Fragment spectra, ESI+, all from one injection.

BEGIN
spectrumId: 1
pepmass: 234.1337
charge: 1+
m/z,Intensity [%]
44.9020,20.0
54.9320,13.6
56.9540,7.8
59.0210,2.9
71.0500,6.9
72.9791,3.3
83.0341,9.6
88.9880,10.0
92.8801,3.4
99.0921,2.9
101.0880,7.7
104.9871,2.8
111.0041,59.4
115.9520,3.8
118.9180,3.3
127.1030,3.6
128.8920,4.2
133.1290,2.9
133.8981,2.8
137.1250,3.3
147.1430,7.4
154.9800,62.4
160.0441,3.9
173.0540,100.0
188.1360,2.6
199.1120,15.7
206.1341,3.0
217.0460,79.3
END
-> Best ion formula, uncertain: C10H20NO5+. This ion alone may not settle the call. Some main peaks are unassigned, so the spectrum may be mixed. Observed at 2.4 min.

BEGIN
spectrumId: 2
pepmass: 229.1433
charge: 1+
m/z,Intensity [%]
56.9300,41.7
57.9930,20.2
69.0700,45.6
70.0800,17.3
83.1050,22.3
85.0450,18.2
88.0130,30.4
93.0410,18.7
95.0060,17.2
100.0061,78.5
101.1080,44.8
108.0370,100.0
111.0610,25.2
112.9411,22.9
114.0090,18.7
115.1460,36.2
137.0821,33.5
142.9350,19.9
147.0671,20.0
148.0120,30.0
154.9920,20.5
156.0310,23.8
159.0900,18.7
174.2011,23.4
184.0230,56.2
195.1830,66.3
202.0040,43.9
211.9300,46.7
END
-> Unknown. Observed at 2.3 min.

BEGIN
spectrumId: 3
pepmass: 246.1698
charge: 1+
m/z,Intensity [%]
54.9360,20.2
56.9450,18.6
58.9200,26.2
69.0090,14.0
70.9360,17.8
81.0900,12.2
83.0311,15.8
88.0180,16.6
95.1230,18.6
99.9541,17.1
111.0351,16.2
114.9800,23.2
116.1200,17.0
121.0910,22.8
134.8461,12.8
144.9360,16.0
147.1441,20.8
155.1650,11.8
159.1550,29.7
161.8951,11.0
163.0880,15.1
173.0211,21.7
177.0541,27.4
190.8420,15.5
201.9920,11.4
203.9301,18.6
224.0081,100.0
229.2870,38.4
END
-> Best ion formula, uncertain: C12H24NO4+. Some main peaks are unassigned, so the spectrum may be mixed. Observed at 2.4 min.

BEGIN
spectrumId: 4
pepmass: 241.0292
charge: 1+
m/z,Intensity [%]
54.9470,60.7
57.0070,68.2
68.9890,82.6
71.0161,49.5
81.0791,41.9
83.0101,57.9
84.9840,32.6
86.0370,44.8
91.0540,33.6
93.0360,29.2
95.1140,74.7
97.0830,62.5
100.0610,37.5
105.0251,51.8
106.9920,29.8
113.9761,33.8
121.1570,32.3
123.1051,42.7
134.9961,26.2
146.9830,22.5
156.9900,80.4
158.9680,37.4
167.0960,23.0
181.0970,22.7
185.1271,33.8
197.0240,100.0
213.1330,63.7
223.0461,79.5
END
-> No confident match or formula. Observed at 2.4 min.

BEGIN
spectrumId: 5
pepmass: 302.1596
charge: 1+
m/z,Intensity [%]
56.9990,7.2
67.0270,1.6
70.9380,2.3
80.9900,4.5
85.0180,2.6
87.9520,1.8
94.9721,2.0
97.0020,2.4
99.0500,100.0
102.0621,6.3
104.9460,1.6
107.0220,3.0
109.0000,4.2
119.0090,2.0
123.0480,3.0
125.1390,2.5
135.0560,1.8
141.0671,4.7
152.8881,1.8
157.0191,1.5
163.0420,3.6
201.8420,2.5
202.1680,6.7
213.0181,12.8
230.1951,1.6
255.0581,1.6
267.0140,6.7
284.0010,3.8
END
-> The ion is C14H24NO6+. This scan alone may not settle the call. Some main peaks are unassigned, so the spectrum may be mixed. Observed at 2.4 min.

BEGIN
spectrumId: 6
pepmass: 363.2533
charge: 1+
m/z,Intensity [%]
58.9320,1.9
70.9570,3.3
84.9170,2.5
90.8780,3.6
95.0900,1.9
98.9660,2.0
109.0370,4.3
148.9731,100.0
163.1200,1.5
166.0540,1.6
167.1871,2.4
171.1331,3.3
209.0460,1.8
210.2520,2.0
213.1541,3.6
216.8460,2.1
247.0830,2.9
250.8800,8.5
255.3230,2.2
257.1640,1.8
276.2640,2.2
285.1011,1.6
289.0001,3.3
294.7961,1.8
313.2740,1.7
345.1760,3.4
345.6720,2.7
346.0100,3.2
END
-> The ion is C22H35O4+. This scan alone may not settle the call. Some main peaks are unassigned, so the spectrum may be mixed. Observed at 2.4 min.

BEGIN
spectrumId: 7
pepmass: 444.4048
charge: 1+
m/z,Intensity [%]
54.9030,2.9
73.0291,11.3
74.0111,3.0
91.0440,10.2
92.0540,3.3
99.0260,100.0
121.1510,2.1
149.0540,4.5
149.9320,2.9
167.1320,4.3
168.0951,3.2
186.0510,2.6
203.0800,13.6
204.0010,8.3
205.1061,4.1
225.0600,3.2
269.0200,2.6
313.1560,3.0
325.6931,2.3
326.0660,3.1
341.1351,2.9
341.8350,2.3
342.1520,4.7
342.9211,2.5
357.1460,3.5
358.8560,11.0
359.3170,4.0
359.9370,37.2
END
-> The ion is C26H54NO4+. This scan alone may not settle the call. Some main peaks are unassigned, so the spectrum may be mixed. Observed at 2.4 min.

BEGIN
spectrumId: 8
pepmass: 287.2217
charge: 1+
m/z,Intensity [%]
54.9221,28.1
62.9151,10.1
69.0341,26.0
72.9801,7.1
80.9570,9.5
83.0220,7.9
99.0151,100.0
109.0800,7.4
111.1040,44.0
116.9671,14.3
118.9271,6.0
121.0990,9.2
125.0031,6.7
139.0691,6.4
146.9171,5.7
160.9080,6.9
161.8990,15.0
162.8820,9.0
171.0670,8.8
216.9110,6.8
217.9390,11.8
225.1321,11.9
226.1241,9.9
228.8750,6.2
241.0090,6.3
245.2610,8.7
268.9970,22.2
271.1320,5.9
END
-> Best ion formula, uncertain: C16H31O4+. Some main peaks are unassigned, so the spectrum may be mixed. Observed at 2.4 min.

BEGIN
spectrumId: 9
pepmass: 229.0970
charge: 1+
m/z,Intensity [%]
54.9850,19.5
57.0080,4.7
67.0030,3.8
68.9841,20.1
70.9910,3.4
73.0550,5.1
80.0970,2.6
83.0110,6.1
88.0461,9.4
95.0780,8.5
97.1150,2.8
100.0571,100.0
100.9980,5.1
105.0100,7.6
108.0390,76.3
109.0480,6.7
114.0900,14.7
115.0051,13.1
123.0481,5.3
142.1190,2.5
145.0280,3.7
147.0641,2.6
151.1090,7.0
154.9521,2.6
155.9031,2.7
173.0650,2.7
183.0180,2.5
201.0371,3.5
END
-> Best ion formula, uncertain: C13H13N2O2+. This scan alone may not settle the call. Some main peaks are unassigned, so the spectrum may be mixed. Observed at 2.4 min.

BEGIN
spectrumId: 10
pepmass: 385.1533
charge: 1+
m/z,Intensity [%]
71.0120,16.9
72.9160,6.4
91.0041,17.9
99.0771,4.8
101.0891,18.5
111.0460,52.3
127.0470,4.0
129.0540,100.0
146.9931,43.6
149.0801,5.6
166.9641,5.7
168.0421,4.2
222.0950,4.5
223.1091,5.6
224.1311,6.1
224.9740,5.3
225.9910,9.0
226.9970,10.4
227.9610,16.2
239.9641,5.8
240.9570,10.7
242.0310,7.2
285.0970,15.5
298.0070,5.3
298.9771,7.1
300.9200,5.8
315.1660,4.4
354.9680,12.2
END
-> Not annotated. Observed at 2.3 min.

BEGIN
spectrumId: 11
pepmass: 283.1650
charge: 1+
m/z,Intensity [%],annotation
54.8960,10.7,
88.0701,39.9,
142.0260,100.0,C6H6O4+•
END
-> Best ion formula, uncertain: C14H23N2O4+. This scan alone may not settle the call. Observed at 2.3 min.
Candidates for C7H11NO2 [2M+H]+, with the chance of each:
- 1-morpholin-4-ylprop-2-en-1-one, C=CC(=O)N1CCOCC1 (0.30)
- something else (0.70)

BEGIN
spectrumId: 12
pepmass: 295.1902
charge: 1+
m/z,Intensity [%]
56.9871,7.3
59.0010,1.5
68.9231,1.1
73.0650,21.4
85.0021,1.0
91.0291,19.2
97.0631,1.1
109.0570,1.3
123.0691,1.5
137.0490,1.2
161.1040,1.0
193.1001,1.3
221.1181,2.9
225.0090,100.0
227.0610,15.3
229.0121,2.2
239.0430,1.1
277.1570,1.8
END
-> Reads as siloxane background ion. This scan alone may not settle the call. Observed at 2.4 min.

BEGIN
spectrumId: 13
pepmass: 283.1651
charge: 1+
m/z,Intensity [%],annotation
54.9590,12.9,
55.9761,4.4,
57.0260,3.0,
72.9430,1.1,
83.0930,1.9,
85.0870,1.0,
86.0950,2.2,
88.0300,56.3,C7H4+•
89.0620,21.0,
98.0831,1.0,
99.0881,1.6,
125.0141,1.3,
142.0850,100.0,C7H12NO2+
142.9751,86.6,
164.0080,1.2,
196.0930,1.3,
200.1390,1.2,
202.0220,1.0,
212.0520,1.6,
238.8480,1.4,
249.0561,1.7,
255.9501,2.0,
266.1790,3.1,
267.0850,1.4,
END
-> Best ion formula, uncertain: C14H23N2O4+. This scan alone may not settle the call. Observed at 2.4 min.

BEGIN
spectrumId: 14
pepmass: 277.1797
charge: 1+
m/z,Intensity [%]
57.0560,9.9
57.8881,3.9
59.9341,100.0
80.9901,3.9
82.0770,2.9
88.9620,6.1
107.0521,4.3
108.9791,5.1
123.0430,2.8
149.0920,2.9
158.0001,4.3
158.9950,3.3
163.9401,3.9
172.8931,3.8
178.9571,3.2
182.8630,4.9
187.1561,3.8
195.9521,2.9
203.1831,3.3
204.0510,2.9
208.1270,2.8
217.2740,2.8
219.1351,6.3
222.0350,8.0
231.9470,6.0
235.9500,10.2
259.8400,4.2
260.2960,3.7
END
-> Best ion formula, uncertain: C17H25O3+. This scan alone may not settle the call. Some main peaks are unassigned, so the spectrum may be mixed. Observed at 2.3 min.

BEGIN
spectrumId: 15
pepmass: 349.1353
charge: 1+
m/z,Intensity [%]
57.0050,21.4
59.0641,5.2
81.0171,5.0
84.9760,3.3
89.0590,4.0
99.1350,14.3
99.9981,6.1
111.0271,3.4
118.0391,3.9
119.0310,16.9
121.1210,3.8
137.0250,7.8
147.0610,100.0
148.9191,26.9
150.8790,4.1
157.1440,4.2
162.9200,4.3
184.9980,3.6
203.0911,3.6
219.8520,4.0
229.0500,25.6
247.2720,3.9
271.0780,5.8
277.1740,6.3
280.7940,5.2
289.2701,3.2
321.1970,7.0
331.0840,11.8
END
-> Best ion formula, uncertain: C22H22O2P+. This scan alone may not settle the call. Some main peaks are unassigned, so the spectrum may be mixed. Observed at 2.3 min.

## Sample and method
Source: Homo sapiens
Instrument: Orbitrap Eclipse
Study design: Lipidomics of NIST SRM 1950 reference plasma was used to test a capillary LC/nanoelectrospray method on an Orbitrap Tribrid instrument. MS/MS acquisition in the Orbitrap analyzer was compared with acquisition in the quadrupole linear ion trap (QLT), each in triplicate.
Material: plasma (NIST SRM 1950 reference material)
Method: MS/MS in quadrupole linear ion trap
Project: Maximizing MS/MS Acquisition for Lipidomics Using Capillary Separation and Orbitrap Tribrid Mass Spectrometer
